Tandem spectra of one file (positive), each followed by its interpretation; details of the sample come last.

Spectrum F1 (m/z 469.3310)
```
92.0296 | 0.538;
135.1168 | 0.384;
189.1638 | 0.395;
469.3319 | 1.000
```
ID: Tentative composition C30H45O4+. Confidence 0.82.
Structure candidates for C30H44O4 [M+H]+, most likely first: CC1=CC2(C)CC(C)CCC2C2C(=O)OCC3C(C)=CC4(C)CC(C)CCC4C3C(=O)OCC12 0.14; C=C(C)C1C=CC2(C)CCC34C(C(C)CCC=C(C)C(=O)O)C3(C)CCCC4C12CCC(=O)O 0.05; CC1(C(=O)O)CCC2(C)CCC3(C)C(=CC(=O)C4C3(C)CCC35CC3(C)C(O)CCC45C)C2C1 0.04; something else 0.77
Peak assignments: 135.1168: C10H15+; 189.1638: C14H21+; 469.3319: C30H45O4+ precursor

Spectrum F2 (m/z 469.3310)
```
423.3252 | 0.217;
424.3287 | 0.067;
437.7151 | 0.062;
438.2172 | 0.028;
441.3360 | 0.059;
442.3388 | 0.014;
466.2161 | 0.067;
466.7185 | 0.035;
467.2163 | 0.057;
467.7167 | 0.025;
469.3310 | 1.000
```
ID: Tentatively 3-oxoglycyrrhetinic acid, CC1(C(=O)O)CCC2(C)CCC3(C)C(=CC(=O)C4C5(C)CCC(=O)C(C)(C)C5CCC43C)C2C1 or a related isomer (C30H44O4, [M+H]+).

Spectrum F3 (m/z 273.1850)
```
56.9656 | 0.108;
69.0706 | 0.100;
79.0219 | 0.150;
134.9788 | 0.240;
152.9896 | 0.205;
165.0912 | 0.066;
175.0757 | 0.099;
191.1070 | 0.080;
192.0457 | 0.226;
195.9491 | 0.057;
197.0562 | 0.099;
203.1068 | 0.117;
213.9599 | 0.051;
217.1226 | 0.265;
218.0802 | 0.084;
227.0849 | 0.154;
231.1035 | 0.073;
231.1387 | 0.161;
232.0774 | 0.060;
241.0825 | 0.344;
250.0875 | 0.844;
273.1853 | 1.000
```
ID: Losses from the precursor: C3H6 to 231.1387, C4H8 to 217.1226. By mass alone: 165.0912 C10H13O2+.
